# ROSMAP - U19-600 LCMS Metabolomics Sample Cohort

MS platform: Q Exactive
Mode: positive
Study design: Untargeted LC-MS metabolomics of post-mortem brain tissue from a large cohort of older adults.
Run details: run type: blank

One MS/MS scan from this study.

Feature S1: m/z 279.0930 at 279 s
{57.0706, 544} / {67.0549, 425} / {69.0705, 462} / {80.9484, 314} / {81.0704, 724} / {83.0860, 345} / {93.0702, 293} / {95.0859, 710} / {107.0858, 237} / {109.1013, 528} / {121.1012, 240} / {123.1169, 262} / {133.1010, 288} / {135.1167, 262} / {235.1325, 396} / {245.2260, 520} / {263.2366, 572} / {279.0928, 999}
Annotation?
Best ion formula, uncertain: C18H16OP+. A better scan would help confirm this.
